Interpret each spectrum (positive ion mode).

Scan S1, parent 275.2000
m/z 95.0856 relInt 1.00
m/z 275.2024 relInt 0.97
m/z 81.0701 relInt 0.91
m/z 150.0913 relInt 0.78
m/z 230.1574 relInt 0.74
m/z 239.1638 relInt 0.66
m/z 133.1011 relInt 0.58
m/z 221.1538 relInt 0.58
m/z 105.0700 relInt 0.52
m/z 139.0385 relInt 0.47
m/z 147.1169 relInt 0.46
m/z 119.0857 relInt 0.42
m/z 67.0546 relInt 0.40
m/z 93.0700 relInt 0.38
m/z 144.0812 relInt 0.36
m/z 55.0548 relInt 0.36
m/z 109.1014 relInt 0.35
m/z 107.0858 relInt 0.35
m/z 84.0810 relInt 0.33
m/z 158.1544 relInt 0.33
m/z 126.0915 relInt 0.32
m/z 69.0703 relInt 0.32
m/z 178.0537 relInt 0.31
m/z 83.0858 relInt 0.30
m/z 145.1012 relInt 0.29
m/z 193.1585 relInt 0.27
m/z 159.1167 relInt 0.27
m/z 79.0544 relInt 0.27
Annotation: Small ions: 159.1167 C12H15+, 147.1169 C11H15+, 145.1012 C11H13+, 133.1011 C10H13+, 119.0857 C9H11+, 109.1014 C8H13+, 107.0858 C8H11+, 105.0700 C8H9+, 95.0856 C7H11+, 93.0700 C7H9+, 84.0810 C5H10N+, 83.0858 C6H11+, 81.0701 C6H9+, 79.0544 C6H7+, 69.0703 C5H9+, 67.0546 C5H7+, 55.0548 C4H7+. Often a marker: 84.0810 (lysine or pipecolate immonium); isomers are possible. Retention 3.1 min.

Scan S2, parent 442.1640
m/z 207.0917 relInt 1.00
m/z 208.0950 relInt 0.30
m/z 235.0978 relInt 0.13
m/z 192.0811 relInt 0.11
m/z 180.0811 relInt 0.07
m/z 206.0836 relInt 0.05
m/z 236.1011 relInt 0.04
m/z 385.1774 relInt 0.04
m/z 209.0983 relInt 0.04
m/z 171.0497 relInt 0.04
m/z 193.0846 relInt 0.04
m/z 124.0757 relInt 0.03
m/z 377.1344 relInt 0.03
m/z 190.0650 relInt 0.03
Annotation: Candidate ion formulas, none certain: C19H28N3O7S+ (90% of fragment height). Retention 3.1 min.

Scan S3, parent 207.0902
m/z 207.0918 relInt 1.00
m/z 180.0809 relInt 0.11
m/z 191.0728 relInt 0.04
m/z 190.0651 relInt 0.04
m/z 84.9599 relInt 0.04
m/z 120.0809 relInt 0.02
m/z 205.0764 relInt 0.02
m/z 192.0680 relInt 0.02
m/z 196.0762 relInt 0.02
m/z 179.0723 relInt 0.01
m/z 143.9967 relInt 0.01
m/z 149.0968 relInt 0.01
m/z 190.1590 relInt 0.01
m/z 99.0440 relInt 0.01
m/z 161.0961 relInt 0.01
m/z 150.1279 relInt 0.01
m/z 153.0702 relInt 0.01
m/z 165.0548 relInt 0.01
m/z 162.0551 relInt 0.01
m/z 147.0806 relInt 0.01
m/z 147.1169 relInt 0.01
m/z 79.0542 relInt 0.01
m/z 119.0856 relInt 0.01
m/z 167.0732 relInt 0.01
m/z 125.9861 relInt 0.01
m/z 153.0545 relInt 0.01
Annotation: C14H11N2+; most likely C14H10N2 as [M+H]+. No structure assigned. Retention 3.1 min.
Peaks: 79.0542 = C6H7+ loss of C8H4N2; 153.0702 = C12H9+ loss of C2H2N2; 179.0723 = C13H9N+•; 180.0809 = C13H10N+ loss of HCN; 190.0651 = C14H8N+ loss of NH3; 191.0728 = C14H9N+•; 192.0680 = C13H8N2+•; 207.0918 = C14H11N2+ (precursor)
Chance of each structure for C14H10N2 [M+H]+: Phenanthrene-9,10-diimine, N=C1C(=N)c2ccccc2-c2ccccc21, p=0.24; C1=CNC2=C(N1)c1cccc3cccc2c13, p=0.09; none of these, p=0.67

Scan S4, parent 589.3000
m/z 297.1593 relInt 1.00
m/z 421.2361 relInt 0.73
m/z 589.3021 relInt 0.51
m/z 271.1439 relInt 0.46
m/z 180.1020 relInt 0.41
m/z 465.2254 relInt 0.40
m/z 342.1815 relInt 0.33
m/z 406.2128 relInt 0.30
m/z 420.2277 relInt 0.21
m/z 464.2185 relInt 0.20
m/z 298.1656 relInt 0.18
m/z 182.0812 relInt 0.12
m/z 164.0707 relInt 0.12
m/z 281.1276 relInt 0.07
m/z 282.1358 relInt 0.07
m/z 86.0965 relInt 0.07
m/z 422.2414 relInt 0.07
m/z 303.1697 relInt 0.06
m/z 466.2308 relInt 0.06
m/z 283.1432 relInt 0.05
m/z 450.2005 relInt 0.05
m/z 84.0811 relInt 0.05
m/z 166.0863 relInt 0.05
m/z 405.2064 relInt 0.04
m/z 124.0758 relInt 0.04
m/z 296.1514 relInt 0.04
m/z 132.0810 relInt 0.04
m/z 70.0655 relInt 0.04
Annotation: C33H41N4O6+; most likely C33H40N4O6 as [M+H]+. No structure assigned. Class: Tetrapyrroles and derivatives. Retention 3.1 min.
Peaks: 84.0811 = C5H10N+; 86.0965 = C5H12N+; 124.0758 = C7H10NO+; 132.0810 = C9H10N+; 164.0707 = C9H10NO2+; 166.0863 = C9H12NO2+; 180.1020 = C10H14NO2+; 182.0812 = C9H12NO3+; 271.1439 = C16H19N2O2+; 281.1276 = C17H17N2O2+; 283.1432 = C17H19N2O2+; 297.1593 = C18H21N2O2+; 303.1697 = C17H23N2O3+; 342.1815 = C19H24N3O3+; 405.2064 = C26H29O4+ loss of C7H12N4O2; 406.2128 = C24H28N3O3+ loss of C9H13NO3; 420.2277 = C25H30N3O3+ loss of C8H11NO3; 450.2005 = C25H28N3O5+ loss of C8H13NO; 464.2185 = C26H30N3O5+ loss of C7H11NO; 465.2254 = C28H33O6+ loss of C5H8N4; 589.3021 = C33H41N4O6+ (precursor)
Chance of each structure for C33H40N4O6 [M+H]+: C=CC1=C(C)C(CC2=NC(=Cc3[nH]c(CC4NC(=O)C(C)=C4CC)c(C)c3CCC(=O)O)C(CCC(=O)O)=C2C)NC1=O, p=0.15; none of these, p=0.85

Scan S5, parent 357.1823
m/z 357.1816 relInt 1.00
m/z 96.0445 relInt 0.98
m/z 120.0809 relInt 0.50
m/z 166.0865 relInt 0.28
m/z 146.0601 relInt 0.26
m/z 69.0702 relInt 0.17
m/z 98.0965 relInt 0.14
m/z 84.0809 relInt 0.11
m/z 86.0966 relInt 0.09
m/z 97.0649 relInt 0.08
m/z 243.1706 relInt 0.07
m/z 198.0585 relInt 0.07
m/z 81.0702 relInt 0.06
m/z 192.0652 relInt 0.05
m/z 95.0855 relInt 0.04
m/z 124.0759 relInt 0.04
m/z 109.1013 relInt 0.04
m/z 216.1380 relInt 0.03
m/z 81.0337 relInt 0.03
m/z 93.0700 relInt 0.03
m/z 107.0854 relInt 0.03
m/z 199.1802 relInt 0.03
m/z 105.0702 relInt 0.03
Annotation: C20H25N2O4+; most likely C20H24N2O4 as [M+H]+. No structure assigned. Class: Carboxylic acids and derivatives. Retention 3.1 min.
Peaks: 69.0702 = C5H9+; 81.0702 = C6H9+; 84.0809 = C5H10N+; 86.0966 = C5H12N+; 95.0855 = C7H11+; 96.0445 = C5H6NO+; 97.0649 = C6H9O+; 98.0965 = C6H12N+; 120.0809 = C8H10N+; 146.0601 = C9H8NO+; 166.0865 = C9H12NO2+ loss of C11H13NO2; 192.0652 = C10H10NO3+ loss of C10H15NO; 357.1816 = C20H25N2O4+ (precursor)

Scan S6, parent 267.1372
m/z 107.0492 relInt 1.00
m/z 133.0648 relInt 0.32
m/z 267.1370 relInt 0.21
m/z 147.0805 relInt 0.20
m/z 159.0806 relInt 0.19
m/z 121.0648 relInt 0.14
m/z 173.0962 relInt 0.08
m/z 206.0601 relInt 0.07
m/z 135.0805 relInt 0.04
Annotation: C18H19O2+; most likely C18H18O2 as [M+H]+. No structure assigned. Retention 3.2 min.
Peaks: 107.0492 = C7H7O+ loss of C11H12O; 121.0648 = C8H9O+ loss of C10H10O; 133.0648 = C9H9O+ loss of C9H10O; 135.0805 = C9H11O+ loss of C9H8O; 147.0805 = C10H11O+ loss of C8H8O; 159.0806 = C11H11O+ loss of C7H8O; 173.0962 = C12H13O+ loss of C6H6O; 267.1370 = C18H19O2+ (precursor)
Chance of each structure for C18H18O2 [M+H]+: 4b,5,6,10b,11,12-hexahydrochrysene-2,8-diol, Oc1ccc2c(c1)CCC1c3ccc(O)cc3CCC21, p=0.08; Oc1ccc2c(c1)CCC1(C2)Cc2ccc(O)cc2C1, p=0.05; Oc1ccc2c(c1)CC1(CC2)Cc2ccc(O)cc2C1, p=0.04; none of these, p=0.83

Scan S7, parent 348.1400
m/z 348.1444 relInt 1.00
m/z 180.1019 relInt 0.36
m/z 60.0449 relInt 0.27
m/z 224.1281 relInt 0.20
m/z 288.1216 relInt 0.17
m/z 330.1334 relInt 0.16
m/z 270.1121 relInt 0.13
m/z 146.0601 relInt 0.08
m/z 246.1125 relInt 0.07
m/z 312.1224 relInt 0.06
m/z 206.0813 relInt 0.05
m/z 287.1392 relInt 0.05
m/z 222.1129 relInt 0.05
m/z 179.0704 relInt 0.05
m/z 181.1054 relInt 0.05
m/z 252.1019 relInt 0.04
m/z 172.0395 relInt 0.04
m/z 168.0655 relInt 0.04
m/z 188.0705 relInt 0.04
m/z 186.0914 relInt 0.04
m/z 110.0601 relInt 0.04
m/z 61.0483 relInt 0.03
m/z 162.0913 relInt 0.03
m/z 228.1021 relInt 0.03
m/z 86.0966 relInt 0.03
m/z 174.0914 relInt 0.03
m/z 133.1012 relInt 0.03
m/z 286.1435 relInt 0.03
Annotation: Small ions: 133.1012 C10H13+, 86.0966 C5H12N+, 60.0449 C2H6NO+. Candidate ion formulas, none certain: C16H23NNaO6+ (92% of fragment height). Retention 3.2 min.

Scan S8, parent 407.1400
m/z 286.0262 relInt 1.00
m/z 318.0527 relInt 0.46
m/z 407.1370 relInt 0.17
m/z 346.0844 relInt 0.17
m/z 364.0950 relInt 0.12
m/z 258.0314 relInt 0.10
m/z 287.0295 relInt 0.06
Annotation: [M+H]+ of C20H23ClN2O5, probably Amlodipine metabolite M9, CCOC(=O)c1c(COCCN)nc(C)c(C(=O)OC)c1-c1ccccc1Cl. Some main peaks are unassigned, so the spectrum may be mixed. Retention 3.4 min.

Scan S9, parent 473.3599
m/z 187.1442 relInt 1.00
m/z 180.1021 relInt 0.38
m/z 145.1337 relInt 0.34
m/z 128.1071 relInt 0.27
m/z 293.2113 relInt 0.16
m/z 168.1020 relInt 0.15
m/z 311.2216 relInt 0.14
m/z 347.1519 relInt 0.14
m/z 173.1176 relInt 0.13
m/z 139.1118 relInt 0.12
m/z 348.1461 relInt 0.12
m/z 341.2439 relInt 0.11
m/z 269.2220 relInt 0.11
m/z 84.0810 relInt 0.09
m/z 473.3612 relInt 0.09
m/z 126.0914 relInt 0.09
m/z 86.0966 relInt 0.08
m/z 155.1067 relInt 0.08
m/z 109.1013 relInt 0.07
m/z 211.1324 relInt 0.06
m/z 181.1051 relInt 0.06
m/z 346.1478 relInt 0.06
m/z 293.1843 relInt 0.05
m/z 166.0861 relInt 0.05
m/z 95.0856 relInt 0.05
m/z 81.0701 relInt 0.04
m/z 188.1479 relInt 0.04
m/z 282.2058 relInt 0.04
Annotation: Small ions: 173.1176 C9H17O3+, 109.1013 C8H13+, 86.0966 C5H12N+, 84.0810 C5H10N+. Retention 3.4 min.

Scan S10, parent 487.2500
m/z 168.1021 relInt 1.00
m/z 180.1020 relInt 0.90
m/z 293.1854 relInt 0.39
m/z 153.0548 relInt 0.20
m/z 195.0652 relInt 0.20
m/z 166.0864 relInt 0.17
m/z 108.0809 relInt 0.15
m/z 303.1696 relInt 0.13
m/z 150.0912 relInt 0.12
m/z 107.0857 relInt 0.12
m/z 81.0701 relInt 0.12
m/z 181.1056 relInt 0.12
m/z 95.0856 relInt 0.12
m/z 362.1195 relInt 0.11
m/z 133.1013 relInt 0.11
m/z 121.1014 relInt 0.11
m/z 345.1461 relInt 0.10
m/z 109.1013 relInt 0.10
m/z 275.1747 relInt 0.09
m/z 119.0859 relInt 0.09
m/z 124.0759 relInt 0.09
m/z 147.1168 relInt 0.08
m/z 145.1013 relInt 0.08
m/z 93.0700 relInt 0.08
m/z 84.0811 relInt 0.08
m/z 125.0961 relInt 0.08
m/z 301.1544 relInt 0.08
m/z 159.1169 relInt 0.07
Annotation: Small ions: 159.1169 C12H15+, 147.1168 C11H15+, 145.1013 C11H13+, 133.1013 C10H13+, 119.0859 C9H11+, 109.1013 C8H13+, 108.0809 C7H10N+, 107.0857 C8H11+, 95.0856 C7H11+, 93.0700 C7H9+, 84.0811 C5H10N+, 81.0701 C6H9+. Retention 3.4 min.

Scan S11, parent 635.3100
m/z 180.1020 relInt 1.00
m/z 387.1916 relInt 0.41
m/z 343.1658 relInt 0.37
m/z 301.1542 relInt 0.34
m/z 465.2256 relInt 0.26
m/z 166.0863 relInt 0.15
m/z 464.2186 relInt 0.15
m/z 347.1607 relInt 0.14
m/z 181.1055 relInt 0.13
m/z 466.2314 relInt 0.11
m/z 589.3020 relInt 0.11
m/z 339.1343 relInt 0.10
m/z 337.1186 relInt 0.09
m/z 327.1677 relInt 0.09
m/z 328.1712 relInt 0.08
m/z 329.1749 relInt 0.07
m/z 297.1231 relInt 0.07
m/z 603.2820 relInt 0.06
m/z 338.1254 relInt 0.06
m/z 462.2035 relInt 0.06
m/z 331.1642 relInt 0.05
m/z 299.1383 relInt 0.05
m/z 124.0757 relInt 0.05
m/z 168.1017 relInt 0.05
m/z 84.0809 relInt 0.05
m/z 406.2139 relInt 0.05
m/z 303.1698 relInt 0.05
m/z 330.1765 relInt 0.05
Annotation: Ion formula probably C34H43N4O8+. The call may need more than this one scan. Retention 3.4 min.
Peaks: 84.0809 = C5H10N+; 124.0757 = C7H10NO+; 166.0863 = C9H12NO2+; 168.1017 = C9H14NO2+; 180.1020 = C10H14NO2+; 297.1231 = C17H17N2O3+; 299.1383 = C17H19N2O3+; 301.1542 = C17H21N2O3+; 303.1698 = C17H23N2O3+; 331.1642 = C18H23N2O4+; 337.1186 = C19H17N2O4+; 338.1254 = C16H20NO7+; 339.1343 = C19H19N2O4+; 343.1658 = C19H23N2O4+; 347.1607 = C18H23N2O5+; 387.1916 = C21H27N2O5+; 406.2139 = C24H28N3O3+; 462.2035 = C26H28N3O5+ loss of C8H15NO3; 464.2186 = C26H30N3O5+ loss of C8H13NO3; 589.3020 = C33H41N4O6+ loss of CH2O2; 603.2820 = C33H39N4O7+ loss of CH4O

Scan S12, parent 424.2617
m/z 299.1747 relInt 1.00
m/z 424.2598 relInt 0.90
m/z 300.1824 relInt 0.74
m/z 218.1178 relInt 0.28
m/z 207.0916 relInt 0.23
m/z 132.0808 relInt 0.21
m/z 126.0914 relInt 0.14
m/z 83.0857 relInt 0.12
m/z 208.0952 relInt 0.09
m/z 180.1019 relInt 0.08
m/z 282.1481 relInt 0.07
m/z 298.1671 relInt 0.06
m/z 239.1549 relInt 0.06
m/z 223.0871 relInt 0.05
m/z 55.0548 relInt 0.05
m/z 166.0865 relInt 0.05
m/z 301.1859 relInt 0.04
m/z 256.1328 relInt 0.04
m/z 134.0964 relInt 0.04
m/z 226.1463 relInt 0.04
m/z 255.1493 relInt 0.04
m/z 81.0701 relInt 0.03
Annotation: Ion formula probably C25H34N3O3+. Retention 3.5 min.
Peaks: 55.0548 = C4H7+; 83.0857 = C6H11+; 126.0914 = C7H12NO+; 132.0808 = C9H10N+; 166.0865 = C9H12NO2+; 180.1019 = C10H14NO2+; 207.0916 = C14H11N2+; 218.1178 = C13H16NO2+; 223.0871 = C14H11N2O+; 239.1549 = C16H19N2+ loss of C9H15NO3; 256.1328 = C16H18NO2+ loss of C9H16N2O; 282.1481 = C18H20NO2+ loss of C7H14N2O; 299.1747 = C18H23N2O2+ loss of C7H11NO; 300.1824 = C18H24N2O2+•; 424.2598 = C25H34N3O3+ (precursor)

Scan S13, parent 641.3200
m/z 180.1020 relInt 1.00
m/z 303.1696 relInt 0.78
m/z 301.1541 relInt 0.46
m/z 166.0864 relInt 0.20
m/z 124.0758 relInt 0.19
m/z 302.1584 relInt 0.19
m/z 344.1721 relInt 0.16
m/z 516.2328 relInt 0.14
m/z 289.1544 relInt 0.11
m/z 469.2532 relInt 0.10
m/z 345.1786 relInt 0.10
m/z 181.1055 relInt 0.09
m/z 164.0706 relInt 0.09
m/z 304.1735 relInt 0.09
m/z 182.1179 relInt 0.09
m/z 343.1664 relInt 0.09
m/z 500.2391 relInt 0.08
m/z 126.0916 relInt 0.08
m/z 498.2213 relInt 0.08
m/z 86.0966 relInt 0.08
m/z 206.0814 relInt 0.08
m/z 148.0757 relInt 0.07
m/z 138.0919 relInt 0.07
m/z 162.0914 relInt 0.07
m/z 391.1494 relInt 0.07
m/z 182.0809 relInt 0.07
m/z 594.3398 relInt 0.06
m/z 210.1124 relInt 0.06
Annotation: Small ions: 138.0919 C8H12NO+, 126.0916 C7H12NO+, 86.0966 C5H12N+. Retention 3.5 min.

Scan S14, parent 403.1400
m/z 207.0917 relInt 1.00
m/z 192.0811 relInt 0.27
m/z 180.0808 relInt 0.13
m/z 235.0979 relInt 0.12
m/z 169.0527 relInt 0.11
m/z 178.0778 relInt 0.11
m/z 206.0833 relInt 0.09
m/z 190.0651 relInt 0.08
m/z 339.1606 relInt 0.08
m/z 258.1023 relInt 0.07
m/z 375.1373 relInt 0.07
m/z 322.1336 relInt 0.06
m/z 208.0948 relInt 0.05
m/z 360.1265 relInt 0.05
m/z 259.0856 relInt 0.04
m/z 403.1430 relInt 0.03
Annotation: Ion formula probably C22H20ClN6+. Retention 3.5 min.
Peaks: 169.0527 = C8H10ClN2+; 178.0778 = C14H10+•; 180.0808 = C13H10N+; 190.0651 = C14H8N+; 192.0811 = C14H10N+; 207.0917 = C14H11N2+ loss of C8H9ClN4; 235.0979 = C14H11N4+ loss of C8H9ClN2; 258.1023 = C17H12N3+ loss of C5H8ClN3; 339.1606 = C22H19N4+ loss of HClN2; 403.1430 = C22H20ClN6+ (precursor)
Chance of each structure: CCC=Cc1nc(Cl)c(CO)n1Cc1ccc(-c2ccccc2-c2nn[nH]n2)cc1 as [M+H-H2O]+, p=0.16; C#CCCc1nc(Cl)c(C)n1Cc1ccc(-c2ccccc2-c2nn[nH]n2)cc1 as [M+H]+ (in silico), p=0.07; none of these, p=0.77

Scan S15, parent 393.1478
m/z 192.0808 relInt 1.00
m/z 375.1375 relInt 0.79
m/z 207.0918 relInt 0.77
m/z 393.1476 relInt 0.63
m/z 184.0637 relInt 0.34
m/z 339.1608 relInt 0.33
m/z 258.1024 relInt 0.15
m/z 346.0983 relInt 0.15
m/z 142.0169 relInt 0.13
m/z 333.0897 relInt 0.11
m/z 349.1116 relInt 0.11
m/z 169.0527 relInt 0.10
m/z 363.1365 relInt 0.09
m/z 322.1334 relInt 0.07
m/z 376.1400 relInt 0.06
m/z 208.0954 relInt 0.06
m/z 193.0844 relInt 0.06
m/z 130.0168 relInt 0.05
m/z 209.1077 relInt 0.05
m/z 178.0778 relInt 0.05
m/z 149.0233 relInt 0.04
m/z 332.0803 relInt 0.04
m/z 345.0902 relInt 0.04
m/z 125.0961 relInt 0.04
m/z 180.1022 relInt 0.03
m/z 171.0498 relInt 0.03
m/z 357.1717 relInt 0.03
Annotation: Precursor loses H2O to 375.1375. Candidate ion formulas, none certain: C22H22ClN4O+ (91% of fragment height). The first would be C22H21ClN4O as [M+H]+. Under C22H22ClN4O+: fragments: 375.1375 C22H20ClN4+, 363.1365 C21H20ClN4+, 349.1116 C21H18ClN2O+, 339.1608 C22H19N4+, 333.0897 C19H14ClN4+, 258.1024 C17H12N3+, 209.1077 C14H13N2+, 207.0918 C14H11N2+, 192.0808 C14H10N+, 184.0637 C8H11ClN3+, 169.0527 C8H10ClN2+, 142.0169 C5H5ClN3+, 130.0168 C4H5ClN3+. Retention 3.5 min.

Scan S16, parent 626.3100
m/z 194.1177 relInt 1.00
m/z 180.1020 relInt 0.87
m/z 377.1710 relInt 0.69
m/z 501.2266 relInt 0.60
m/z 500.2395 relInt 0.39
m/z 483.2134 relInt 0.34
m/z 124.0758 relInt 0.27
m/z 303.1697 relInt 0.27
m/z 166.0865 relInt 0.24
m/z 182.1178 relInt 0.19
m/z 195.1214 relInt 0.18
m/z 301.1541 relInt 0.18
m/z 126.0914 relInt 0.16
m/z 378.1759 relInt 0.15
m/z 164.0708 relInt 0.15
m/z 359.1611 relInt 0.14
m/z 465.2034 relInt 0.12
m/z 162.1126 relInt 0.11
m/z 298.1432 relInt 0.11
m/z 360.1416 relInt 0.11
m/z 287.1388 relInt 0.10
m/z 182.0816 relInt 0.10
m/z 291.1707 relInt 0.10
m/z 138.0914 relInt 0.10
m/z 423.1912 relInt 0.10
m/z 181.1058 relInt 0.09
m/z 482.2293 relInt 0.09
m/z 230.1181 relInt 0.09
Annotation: No annotation. Retention 3.5 min.

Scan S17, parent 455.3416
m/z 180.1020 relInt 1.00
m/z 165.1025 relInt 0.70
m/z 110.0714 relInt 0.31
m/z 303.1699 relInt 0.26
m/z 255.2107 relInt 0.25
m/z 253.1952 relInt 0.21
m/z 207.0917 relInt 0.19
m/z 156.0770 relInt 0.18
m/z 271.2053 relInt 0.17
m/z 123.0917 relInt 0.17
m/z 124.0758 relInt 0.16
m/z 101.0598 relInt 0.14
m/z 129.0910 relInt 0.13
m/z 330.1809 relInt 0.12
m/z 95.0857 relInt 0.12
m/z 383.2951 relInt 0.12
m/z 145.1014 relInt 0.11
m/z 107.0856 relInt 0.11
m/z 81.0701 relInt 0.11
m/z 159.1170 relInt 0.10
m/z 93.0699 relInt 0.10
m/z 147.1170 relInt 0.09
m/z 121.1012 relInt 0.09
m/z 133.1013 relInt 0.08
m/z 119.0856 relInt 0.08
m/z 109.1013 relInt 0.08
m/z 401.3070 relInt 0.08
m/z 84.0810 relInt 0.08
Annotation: Small ions: 159.1170 C12H15+, 147.1170 C11H15+, 145.1014 C11H13+, 133.1013 C10H13+, 123.0917 C7H11N2+, 119.0856 C9H11+, 109.1013 C8H13+, 107.0856 C8H11+, 95.0857 C7H11+, 93.0699 C7H9+, 84.0810 C5H10N+, 81.0701 C6H9+. Retention 3.6 min.

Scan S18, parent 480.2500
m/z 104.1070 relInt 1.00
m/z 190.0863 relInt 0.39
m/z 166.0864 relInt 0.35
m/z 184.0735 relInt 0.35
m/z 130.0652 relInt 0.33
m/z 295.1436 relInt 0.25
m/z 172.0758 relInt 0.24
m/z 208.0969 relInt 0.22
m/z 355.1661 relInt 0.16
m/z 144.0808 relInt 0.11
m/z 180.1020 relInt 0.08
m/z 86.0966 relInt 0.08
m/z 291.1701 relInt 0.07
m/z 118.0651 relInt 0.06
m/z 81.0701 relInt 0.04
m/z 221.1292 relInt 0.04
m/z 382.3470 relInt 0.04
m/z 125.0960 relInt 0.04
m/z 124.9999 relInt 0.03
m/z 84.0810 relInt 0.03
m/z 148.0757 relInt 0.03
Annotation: Small ions: 144.0808 C10H10N+, 130.0652 C9H8N+, 118.0651 C8H8N+, 104.1070 C5H14NO+, 86.0966 C5H12N+. Often a marker: 130.0652 (indole methylene), 104.1070 (choline); isomers are possible. Retention 3.6 min.

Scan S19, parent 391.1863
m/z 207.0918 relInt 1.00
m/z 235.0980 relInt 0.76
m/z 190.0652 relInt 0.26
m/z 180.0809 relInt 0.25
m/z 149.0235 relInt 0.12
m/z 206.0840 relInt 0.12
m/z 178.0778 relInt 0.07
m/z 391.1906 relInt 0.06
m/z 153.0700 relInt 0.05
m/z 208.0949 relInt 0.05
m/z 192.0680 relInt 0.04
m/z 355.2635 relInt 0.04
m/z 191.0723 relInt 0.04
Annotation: C21H23N6O2+; most likely C21H22N6O2 as [M+H]+. No structure assigned. Retention 3.6 min.
Peaks: 153.0700 = C12H9+; 180.0809 = C13H10N+; 190.0652 = C14H8N+; 206.0840 = C14H10N2+•; 207.0918 = C14H11N2+ loss of C7H12N4O2; 235.0980 = C14H11N4+ loss of C7H12N2O2; 391.1906 = C21H23N6O2+ (precursor)

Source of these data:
Source: Homo sapiens
Mass spectrometer: Q Exactive
Material: feces
Method: C18 positive ESI, Q Exactive
Clinical group: healthy
Extract: ethanol-water (9:1)
Dataset: Amerindians UrbanizationGradient
MassIVE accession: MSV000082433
